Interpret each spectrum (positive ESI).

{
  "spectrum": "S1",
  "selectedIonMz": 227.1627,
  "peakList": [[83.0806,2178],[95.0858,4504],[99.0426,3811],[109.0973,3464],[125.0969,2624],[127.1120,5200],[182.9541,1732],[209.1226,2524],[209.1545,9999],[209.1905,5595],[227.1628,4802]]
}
C13H23O3+; most likely C13H22O3 as [M+H]+. No structure assigned. A better scan would help confirm this. tR 8.9 min.
Structure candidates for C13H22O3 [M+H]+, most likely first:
  0.22 Fresh decan-2-one, CC1CCC(C(C)C)C2(C1)OC(=O)C(C)O2
  0.78 other
Peak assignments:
  95.0858: C7H11+
  99.0426: C5H7O2+
  125.0969: C8H13O+
  127.1120: C8H15O+
  209.1545: C13H21O2+ (loss of H2O)
  227.1628: C13H23O3+ (precursor)

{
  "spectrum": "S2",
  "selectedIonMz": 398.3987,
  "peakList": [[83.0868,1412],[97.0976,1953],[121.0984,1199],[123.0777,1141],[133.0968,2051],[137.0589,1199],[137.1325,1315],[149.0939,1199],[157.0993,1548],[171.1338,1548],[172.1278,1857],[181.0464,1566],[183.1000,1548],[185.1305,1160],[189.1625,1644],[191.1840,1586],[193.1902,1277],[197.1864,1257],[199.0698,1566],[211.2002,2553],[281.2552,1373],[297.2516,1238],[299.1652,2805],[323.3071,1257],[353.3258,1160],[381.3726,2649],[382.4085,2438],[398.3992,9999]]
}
Tentative composition C25H52NO2+. Much of the strong signal is not assigned to this ion. tR 8.9 min.

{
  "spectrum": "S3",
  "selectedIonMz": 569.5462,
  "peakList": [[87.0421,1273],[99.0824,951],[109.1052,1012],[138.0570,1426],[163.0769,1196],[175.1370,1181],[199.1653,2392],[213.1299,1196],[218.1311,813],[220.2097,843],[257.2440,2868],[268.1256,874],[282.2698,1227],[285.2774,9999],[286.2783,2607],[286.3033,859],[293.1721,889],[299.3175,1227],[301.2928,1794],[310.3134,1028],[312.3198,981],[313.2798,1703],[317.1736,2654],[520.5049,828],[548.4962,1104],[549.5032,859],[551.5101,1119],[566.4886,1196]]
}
Tentative composition C36H73O4+. A better scan would help confirm this. Much of the strong signal is not assigned to this ion. tR 8.8 min.

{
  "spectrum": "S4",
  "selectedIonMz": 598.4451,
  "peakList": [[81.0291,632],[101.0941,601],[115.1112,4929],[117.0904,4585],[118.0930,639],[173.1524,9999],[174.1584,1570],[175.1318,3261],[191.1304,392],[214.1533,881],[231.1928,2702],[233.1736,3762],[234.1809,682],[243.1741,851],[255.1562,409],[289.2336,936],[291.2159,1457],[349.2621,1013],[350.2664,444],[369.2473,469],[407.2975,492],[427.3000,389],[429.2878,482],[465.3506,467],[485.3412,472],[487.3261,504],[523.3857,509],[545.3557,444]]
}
C30H64NO10+; most likely C30H60O10 as [M+NH4]+. No structure assigned. tR 8.9 min.
Peak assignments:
  115.1112: C7H15O+
  117.0904: C6H13O2+
  173.1524: C10H21O2+
  175.1318: C9H19O3+
  231.1928: C13H27O3+
  233.1736: C12H25O4+
  243.1741: C17H23O+
  255.1562: C14H23O4+
  291.2159: C15H31O5+
  369.2473: C17H37O8+
  407.2975: C21H43O7+

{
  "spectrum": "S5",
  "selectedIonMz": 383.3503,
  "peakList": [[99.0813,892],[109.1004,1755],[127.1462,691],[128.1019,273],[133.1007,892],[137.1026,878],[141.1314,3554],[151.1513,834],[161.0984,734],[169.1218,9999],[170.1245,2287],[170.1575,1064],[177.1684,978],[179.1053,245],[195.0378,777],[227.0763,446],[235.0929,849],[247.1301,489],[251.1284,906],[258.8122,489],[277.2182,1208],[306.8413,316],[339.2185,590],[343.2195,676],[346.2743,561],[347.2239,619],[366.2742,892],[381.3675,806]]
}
Tentative composition C24H47O3+. A better scan would help confirm this. tR 9.0 min.
Peak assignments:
  99.0813: C6H11O+
  109.1004: C8H13+
  133.1007: C10H13+
  169.1218: C10H17O2+

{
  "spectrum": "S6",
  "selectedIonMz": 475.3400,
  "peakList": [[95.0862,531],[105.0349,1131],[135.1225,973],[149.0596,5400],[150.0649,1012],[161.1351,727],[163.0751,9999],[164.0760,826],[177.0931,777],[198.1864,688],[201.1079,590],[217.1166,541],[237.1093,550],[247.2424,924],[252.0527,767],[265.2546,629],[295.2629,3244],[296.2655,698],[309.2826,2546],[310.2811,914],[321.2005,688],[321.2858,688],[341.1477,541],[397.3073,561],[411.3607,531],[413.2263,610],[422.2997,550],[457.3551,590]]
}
Tentative composition C29H47O5+. A better scan would help confirm this. tR 8.8 min.
Peak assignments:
  95.0862: C7H11+
  149.0596: C9H9O2+
  163.0751: C10H11O2+
  237.1093: C13H17O4+
  247.2424: C18H31+
  295.2629: C19H35O2+
  397.3073: C27H41O2+ (loss of C2H6O3)

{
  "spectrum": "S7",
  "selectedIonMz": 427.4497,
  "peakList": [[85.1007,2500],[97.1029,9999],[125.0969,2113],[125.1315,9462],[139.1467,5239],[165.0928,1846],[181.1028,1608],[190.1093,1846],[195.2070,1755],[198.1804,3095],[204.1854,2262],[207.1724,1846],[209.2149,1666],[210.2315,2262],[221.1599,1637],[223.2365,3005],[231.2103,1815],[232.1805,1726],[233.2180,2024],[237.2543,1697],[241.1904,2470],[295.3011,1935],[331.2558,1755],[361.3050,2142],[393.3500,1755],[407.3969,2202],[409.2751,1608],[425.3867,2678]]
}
Fragments with one fitting formula: 139.1467 C10H19+, 125.1315 C9H17+, 125.0969 C8H13O+, 85.1007 C6H13+. tR 8.9 min.

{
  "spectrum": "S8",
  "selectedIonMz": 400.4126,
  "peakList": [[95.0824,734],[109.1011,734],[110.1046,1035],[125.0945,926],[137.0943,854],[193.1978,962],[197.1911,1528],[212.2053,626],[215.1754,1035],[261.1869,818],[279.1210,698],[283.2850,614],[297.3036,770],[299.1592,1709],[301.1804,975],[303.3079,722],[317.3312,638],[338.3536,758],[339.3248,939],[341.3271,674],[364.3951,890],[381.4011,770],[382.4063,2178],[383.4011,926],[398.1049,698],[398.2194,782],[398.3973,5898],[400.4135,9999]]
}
Tentative composition C25H54NO2+. A better scan would help confirm this. tR 8.8 min.

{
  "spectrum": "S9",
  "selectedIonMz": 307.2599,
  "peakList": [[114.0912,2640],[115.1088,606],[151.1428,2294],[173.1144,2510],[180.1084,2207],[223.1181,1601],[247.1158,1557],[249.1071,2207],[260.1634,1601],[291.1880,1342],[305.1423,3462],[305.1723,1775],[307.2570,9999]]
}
Composition C18H36NaO2+; not identified further. Another ion of the same compound would help confirm this. tR 8.8 min.

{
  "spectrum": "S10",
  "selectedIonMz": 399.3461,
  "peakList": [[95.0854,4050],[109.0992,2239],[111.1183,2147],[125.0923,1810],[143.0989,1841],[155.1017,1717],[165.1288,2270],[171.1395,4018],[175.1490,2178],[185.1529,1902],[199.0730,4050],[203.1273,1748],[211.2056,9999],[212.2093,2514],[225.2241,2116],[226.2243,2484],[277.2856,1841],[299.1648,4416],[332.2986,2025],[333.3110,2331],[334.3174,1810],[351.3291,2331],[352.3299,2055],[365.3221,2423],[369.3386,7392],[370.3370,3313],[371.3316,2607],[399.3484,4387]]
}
Tentative composition C24H47O4+. tR 9.0 min.

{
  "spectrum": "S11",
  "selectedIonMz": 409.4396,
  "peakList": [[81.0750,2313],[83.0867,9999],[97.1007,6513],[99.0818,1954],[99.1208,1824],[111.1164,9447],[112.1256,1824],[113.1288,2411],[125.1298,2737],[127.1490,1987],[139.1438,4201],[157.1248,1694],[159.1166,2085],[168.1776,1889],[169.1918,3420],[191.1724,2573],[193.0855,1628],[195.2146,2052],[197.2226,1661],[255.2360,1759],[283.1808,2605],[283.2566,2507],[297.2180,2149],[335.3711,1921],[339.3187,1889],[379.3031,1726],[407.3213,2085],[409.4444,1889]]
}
Tentative composition C28H57O+. Much of the strong signal is not assigned to this ion. tR 8.9 min.

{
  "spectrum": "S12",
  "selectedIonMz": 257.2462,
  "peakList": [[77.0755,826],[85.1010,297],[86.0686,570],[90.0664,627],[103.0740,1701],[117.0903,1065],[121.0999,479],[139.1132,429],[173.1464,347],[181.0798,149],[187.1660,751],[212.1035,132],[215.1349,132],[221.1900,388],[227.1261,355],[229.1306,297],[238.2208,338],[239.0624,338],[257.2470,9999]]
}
Composition C16H33O2+; not identified further. Possibly formed in the source. tR 8.8 min.

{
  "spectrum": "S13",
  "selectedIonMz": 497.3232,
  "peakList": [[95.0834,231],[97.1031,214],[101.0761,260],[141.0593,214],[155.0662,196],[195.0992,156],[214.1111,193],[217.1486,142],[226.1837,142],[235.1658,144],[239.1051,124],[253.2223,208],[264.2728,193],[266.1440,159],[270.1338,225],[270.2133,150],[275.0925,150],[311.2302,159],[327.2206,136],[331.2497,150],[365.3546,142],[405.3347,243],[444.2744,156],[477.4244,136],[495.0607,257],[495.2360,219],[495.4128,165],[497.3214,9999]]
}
Tentative composition C31H45O5+. A better scan would help confirm this. tR 8.9 min.

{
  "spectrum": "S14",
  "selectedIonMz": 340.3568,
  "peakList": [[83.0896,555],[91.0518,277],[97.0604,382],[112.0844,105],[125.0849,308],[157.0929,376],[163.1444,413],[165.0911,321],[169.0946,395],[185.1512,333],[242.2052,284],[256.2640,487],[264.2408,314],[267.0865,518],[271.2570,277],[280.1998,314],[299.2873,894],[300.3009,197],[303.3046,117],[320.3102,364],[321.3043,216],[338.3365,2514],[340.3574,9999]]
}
Tentative composition C22H46NO+. A better scan would help confirm this. tR 8.9 min.

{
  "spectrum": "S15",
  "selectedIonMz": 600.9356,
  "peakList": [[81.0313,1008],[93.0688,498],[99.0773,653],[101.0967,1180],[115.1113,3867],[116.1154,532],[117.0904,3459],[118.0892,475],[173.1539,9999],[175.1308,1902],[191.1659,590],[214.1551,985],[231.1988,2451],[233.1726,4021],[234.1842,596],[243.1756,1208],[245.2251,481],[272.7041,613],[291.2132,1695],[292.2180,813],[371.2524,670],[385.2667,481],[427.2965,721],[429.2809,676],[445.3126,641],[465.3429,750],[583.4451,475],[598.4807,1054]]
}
Fragments with one fitting formula: 173.1539 C10H21O2+, 101.0967 C6H13O+. tR 8.9 min.

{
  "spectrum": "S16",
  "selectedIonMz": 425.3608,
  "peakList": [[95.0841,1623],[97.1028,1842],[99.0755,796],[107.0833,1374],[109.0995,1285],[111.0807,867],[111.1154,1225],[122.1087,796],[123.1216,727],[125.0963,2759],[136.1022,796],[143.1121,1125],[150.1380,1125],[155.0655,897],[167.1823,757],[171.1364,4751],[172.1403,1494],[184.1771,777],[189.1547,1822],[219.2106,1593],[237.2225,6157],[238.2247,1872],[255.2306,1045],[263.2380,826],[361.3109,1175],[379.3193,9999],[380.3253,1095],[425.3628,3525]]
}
Tentative composition C26H49O4+. tR 9.0 min.
Peak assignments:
  95.0841: C7H11+
  109.0995: C8H13+
  111.0807: C7H11O+
  111.1154: C8H15+
  125.0963: C8H13O+
  171.1364: C10H19O2+
  219.2106: C16H27+
  255.2306: C16H31O2+
  263.2380: C18H31O+
  361.3109: C24H41O2+ (loss of C2H8O2)
  379.3193: C24H43O3+ (loss of C2H6O)
  425.3628: C26H49O4+ (precursor)

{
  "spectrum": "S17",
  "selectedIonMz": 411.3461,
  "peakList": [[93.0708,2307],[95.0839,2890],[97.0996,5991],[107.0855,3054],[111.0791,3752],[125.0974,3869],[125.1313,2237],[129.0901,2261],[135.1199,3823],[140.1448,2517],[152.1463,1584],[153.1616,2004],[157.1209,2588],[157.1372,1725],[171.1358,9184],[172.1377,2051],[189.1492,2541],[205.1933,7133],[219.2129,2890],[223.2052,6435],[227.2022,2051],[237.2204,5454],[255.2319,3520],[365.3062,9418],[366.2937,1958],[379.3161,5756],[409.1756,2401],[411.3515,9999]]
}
Fragments with one fitting formula: 125.1313 C9H17+, 107.0855 C8H11+, 97.0996 C7H13+, 93.0708 C7H9+. tR 8.8 min.

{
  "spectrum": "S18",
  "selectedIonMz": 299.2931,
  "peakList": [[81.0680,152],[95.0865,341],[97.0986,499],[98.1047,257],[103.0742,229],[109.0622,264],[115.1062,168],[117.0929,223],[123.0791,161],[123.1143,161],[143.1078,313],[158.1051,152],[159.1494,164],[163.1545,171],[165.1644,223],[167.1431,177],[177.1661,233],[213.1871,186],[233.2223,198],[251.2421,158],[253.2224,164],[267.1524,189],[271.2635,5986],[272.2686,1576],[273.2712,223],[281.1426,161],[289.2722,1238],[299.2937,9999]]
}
C19H39O2+; most likely C19H38O2 as [M+H]+. No structure assigned. tR 8.9 min.
Structure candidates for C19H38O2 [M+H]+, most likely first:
  0.20 Ethyl heptadecanoate, CCCCCCCCCCCCCCCCC(=O)OCC
  0.03 Methyl stearate, CCCCCCCCCCCCCCCCCC(=O)OC
  0.77 other
Peak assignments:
  95.0865: C7H11+
  271.2635: C17H35O2+ (loss of C2H4)
  299.2937: C19H39O2+ (precursor)

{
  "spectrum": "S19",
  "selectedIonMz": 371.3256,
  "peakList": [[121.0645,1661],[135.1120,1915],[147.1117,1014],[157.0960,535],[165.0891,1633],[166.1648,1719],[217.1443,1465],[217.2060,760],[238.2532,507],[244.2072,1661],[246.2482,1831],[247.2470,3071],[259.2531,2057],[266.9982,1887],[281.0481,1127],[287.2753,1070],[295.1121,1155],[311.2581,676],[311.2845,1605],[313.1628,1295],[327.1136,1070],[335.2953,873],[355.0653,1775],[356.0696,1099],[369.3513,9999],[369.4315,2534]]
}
Tentative composition C24H44NaO+. Another ion of the same compound would help confirm this. Much of the strong signal is not assigned to this ion. tR 8.9 min.

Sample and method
Organism: Homo sapiens
Acquired on: maXis
Study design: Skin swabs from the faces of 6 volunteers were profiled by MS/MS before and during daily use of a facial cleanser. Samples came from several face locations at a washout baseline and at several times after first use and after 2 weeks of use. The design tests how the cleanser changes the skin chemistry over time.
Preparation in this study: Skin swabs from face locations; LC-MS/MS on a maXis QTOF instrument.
Time: day 1, 8 hours after first use
Material: facial skin swab
Treatment: Colgate facial cleanser
Study: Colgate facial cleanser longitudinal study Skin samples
Keywords: Facial cleanser, skin, temporal
